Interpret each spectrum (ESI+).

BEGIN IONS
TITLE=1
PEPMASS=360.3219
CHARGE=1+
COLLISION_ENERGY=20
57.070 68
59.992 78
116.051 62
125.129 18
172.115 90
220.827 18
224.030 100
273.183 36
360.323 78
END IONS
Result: Composition C22H43NNaO+; not identified further. Another ion of the same compound would help confirm this. RT 1262 s.

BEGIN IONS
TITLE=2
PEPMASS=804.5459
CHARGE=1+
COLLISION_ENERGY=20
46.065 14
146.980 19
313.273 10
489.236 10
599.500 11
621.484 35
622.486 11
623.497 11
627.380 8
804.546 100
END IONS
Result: C44H80NNaO8P+; most likely C44H80NO8P as [M+Na]+. No structure assigned. Likely class: Glycerophospholipids. A better scan would help confirm this. Confidence 0.77. RT 1263 s.

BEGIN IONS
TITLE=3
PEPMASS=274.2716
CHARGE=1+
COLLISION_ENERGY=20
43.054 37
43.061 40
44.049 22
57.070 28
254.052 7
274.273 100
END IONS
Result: Composition C16H36NO2+; not identified further. A better scan would help confirm this. Confidence 0.93. RT 1263 s.
Structure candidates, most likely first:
- 31% Lauryldiethanolamine, CCCCCCCCCCCCN(CCO)CCO as [M+H]+
- 10% Palmitic acid, CCCCCCCCCCCCCCCC(=O)O as [M+NH4]+
- 59% something else

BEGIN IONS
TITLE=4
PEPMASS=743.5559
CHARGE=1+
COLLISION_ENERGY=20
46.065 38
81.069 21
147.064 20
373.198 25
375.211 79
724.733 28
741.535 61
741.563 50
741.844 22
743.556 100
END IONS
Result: By mass alone: 81.069 C6H9+, 46.065 C2H8N+. RT 1263 s.

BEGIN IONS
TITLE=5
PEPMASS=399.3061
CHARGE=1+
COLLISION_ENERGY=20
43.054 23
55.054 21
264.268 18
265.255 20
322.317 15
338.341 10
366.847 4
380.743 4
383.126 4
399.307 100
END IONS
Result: By mass alone: 55.054 C4H7+, 43.054 C3H7+. RT 1264 s.

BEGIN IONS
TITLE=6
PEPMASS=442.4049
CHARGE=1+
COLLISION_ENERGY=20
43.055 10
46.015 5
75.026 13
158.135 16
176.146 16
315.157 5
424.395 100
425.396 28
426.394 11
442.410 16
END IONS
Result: Candidate ion formulas, none certain: C27H56NOS+, score 0.18. Mass differences fit H2O to 424.395. RT 1264 s.

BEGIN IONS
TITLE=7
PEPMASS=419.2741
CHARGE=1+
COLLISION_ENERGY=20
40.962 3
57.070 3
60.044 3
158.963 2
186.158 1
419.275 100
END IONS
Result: By mass alone: 60.044 C2H6NO+, 57.070 C4H9+. RT 1264 s.

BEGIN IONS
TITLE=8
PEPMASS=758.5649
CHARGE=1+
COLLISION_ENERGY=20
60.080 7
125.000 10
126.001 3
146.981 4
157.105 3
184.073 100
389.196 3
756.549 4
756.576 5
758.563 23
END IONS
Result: Peaks explained: 184.073 C5H15NO4P+, 125.000 C2H6O4P+. Likely the lipid PC 34:2 (C42H80NO8P, [M+H]+). Confidence 0.74. RT 1265 s.

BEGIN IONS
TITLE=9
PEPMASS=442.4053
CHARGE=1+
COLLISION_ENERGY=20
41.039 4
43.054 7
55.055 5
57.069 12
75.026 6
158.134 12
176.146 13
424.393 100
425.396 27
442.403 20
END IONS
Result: By mass alone: 57.069 C4H9+, 43.054 C3H7+. RT 1265 s.

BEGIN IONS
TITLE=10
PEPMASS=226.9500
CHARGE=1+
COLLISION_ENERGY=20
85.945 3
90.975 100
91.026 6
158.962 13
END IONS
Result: Reads as inorganic or metal-containing ion. Confidence 0.65. RT 1265 s.

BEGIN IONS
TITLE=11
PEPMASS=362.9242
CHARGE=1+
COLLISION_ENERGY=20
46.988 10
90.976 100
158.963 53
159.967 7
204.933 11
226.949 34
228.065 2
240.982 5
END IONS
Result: Likely salt cluster ion: C5H5O10Na6+. Confidence 0.94. RT 1266 s.

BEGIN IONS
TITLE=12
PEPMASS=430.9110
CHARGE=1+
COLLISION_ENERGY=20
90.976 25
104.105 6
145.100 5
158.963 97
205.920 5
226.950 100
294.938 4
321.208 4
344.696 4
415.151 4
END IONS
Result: Reads as inorganic or metal-containing ion. Confidence 0.80. RT 1266 s.

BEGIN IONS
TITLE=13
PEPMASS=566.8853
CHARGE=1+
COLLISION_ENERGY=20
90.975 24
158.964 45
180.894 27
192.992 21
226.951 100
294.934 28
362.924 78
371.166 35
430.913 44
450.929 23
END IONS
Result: Reads as inorganic or metal-containing ion. A better scan would help confirm this. Confidence 0.78. RT 1266 s.

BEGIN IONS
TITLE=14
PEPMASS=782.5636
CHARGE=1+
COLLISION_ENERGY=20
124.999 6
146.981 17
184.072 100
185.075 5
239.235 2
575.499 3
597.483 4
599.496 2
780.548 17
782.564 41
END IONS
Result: Fragment formulas: 184.072 C5H15NO4P+, 124.999 C2H6O4P+. Tentative composition C44H81NO8P+. Likely class: Glycerophospholipids. Confidence 0.70. RT 1267 s.

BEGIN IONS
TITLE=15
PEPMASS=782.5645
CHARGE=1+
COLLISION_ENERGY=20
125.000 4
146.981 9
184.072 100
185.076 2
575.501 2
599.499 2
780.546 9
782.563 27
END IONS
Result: Tentative composition C44H81NO8P+. Likely class: Glycerophospholipids. Confidence 0.70. RT 1267 s.

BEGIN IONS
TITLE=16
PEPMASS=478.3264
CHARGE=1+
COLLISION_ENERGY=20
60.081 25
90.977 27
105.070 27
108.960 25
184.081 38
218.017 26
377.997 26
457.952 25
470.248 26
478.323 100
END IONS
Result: By mass alone: 60.081 C3H10N+. RT 1267 s.

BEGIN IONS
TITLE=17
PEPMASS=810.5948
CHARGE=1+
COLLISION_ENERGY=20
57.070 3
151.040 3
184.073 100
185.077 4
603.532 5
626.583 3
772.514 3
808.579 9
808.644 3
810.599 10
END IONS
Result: Fragments: 603.532 C39H71O4+, 184.073 C5H15NO4P+. C46H85NO8P+; most likely C46H84NO8P as [M+H]+. No structure assigned. Likely class: Glycerophospholipids. Confidence 0.93. The spectrum may be mixed. RT 1269 s.

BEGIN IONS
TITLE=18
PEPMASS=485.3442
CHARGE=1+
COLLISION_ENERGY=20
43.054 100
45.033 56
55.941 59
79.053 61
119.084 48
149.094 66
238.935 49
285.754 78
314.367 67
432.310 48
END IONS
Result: By mass alone: 45.033 C2H5O+, 43.054 C3H7+. The spectrum may be mixed. RT 1271 s.

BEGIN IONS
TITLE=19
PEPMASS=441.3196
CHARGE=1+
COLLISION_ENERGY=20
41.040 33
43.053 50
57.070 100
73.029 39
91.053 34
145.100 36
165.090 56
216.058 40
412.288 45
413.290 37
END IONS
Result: By mass alone: 145.100 C11H13+, 73.029 C3H5O2+, 57.070 C4H9+. The spectrum may be mixed. RT 1271 s.

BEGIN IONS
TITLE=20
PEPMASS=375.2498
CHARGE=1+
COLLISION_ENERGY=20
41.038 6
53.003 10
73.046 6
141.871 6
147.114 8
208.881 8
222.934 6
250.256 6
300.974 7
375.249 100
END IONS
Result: By mass alone: 41.038 C3H5+. RT 1271 s.

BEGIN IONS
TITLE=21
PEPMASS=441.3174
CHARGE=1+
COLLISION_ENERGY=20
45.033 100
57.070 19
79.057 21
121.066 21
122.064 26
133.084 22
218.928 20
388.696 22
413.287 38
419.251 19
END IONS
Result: Mass differences fit C2H4 to 413.287. By mass alone: 57.070 C4H9+, 45.033 C2H5O+. RT 1271 s.

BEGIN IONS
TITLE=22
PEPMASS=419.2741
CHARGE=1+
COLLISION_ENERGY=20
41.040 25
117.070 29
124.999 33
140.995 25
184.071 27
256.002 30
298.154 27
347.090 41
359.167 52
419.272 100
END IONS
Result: By mass alone: 117.070 C9H9+. The spectrum may be mixed. RT 1271 s.

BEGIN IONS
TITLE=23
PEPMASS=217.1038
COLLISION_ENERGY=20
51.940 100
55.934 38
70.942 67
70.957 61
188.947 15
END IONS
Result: Reads as inorganic or metal-containing ion. A better scan would help confirm this. Confidence 0.78. RT 1272 s.

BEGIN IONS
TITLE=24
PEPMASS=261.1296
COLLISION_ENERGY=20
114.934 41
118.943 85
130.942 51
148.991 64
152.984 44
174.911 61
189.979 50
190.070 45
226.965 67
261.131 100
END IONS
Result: Composition C10H22NaO6+; not identified further. Another ion of the same compound would help confirm this. Much of the strong signal is not assigned to this ion. RT 1273 s.

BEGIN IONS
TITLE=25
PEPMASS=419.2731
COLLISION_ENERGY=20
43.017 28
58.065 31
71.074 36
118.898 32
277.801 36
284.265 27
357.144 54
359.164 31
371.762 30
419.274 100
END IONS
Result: By mass alone: 58.065 C3H8N+, 43.017 C2H3O+. The spectrum may be mixed. RT 1273 s.

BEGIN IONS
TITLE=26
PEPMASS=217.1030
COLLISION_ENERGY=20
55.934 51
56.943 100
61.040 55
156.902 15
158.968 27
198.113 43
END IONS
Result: Reads as inorganic or metal-containing ion. A better scan would help confirm this. Confidence 0.78. RT 1273 s.

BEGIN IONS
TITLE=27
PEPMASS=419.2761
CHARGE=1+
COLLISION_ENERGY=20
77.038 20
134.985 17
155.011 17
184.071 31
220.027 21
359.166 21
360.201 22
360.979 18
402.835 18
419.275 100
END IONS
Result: By mass alone: 77.038 C6H5+. The spectrum may be mixed. RT 1273 s.

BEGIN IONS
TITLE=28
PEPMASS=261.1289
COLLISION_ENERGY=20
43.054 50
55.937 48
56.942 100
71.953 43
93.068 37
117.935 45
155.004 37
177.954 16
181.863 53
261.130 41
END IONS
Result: Tentative composition C10H22NaO6+. Another ion of the same compound would help confirm this. Much of the strong signal is not assigned to this ion. The spectrum may be mixed. RT 1274 s.

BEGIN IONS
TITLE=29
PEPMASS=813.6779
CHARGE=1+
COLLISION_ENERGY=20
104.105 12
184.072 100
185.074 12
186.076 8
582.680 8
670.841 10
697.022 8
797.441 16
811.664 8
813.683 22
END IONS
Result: C47H94N2O6P+; most likely C47H93N2O6P as [M+H]+. No structure assigned. Likely class: Sphingolipids. A better scan would help confirm this. Confidence 0.93. The spectrum may be mixed. RT 1274 s.

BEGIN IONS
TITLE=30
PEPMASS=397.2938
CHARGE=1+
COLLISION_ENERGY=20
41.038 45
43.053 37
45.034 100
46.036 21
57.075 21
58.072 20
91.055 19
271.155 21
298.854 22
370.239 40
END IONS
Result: Tentative composition C23H41O5+. A better scan would help confirm this. RT 1274 s.

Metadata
Organism or sample type: Homo sapiens
MS platform: Bruker TIMS tof MS
Extract: FASP residue (concentrate)
Material: urine
Sample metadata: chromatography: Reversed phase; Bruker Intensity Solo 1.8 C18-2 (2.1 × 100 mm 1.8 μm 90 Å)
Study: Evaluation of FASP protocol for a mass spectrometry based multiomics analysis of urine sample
